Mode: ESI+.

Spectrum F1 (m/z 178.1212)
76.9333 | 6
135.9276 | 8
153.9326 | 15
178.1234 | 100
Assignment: Best ion formula, uncertain: C11H16NO+. This scan alone may not settle the call. Eluted at 702 s.

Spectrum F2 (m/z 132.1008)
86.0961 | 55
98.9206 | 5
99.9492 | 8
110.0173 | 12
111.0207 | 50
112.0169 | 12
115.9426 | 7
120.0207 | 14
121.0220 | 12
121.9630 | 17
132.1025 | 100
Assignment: Ion C6H14NO2+, likely [M+H]+ of C6H13NO2; structure open. Eluted at 703 s.

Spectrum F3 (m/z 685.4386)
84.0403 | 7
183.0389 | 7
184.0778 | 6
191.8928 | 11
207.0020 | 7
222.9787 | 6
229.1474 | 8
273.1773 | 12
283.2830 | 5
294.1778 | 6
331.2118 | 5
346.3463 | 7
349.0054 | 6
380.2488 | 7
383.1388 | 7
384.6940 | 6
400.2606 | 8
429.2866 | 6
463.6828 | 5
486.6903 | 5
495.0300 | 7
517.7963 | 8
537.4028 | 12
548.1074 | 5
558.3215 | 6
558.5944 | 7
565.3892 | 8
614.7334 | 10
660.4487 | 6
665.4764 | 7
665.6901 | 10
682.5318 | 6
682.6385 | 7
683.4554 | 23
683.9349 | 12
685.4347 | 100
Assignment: The ion is C42H63NaO4P+. This ion alone may not settle the call. Eluted at 704 s.

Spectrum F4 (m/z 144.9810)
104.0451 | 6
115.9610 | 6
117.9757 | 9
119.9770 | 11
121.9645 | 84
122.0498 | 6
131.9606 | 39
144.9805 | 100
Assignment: Best ion formula, uncertain: C2H7ClO3P+. This scan alone may not settle the call. Much of the strong signal is not assigned to this ion. Eluted at 704 s.

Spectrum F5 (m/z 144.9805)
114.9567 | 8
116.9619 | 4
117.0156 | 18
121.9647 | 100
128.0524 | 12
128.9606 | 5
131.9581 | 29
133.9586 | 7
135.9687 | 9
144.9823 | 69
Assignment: Best ion formula, uncertain: C2H7ClO3P+. This scan alone may not settle the call. Much of the strong signal is not assigned to this ion. Eluted at 705 s.

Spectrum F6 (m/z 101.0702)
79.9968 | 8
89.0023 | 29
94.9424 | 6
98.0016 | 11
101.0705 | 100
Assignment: Best ion formula, uncertain: C4H9N2O+. This scan alone may not settle the call. Eluted at 706 s.

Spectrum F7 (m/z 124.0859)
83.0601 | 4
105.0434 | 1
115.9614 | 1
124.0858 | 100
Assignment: Best ion formula, uncertain: C6H10N3+. Eluted at 712 s.
Annotated peaks: 83.0601 C4H7N2+ (loss of C2H3N); 124.0858 C6H10N3+ precursor

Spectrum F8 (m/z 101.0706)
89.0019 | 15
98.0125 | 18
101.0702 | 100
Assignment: The ion is C4H9N2O+. This scan alone may not settle the call. Eluted at 712 s.

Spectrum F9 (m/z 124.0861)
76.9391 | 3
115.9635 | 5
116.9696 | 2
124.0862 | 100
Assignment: Best ion formula, uncertain: C6H10N3+. This scan alone may not settle the call. Eluted at 713 s.

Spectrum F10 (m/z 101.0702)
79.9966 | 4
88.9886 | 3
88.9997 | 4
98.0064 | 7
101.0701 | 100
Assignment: The ion is C4H9N2O+. This scan alone may not settle the call. Eluted at 716 s.

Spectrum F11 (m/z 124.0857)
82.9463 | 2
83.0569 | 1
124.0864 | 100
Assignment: Best ion formula, uncertain: C6H10N3+. This scan alone may not settle the call. Eluted at 718 s.

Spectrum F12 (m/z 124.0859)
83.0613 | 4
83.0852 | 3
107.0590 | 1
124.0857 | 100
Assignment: Best ion formula, uncertain: C6H10N3+. Eluted at 719 s.
Annotated peaks: 83.0613 C4H7N2+ (loss of C2H3N); 107.0590 C6H7N2+ (loss of NH3); 124.0857 C6H10N3+ precursor

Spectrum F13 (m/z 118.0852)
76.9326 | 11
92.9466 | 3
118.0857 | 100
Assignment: Best ion formula, uncertain: C5H12NO2+. This scan alone may not settle the call. Eluted at 721 s.

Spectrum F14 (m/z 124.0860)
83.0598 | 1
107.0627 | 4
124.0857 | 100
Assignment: The ion is C6H10N3+. This scan alone may not settle the call. Eluted at 723 s.

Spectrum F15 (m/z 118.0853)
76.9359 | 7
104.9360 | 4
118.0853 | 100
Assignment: Best ion formula, uncertain: C5H12NO2+. This scan alone may not settle the call. Eluted at 723 s.

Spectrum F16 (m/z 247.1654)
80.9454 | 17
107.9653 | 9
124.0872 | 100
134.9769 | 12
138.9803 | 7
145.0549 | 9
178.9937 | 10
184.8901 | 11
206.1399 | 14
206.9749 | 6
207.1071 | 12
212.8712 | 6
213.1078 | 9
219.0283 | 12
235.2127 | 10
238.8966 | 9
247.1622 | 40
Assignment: Best ion formula, uncertain: C12H19N6+. This scan alone may not settle the call. Eluted at 724 s.
Annotated peaks: 124.0872 C6H10N3+; 206.1399 C10H16N5+ (loss of C2H3N)

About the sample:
Mass spectrometer: maXis
Run type: blank
Method: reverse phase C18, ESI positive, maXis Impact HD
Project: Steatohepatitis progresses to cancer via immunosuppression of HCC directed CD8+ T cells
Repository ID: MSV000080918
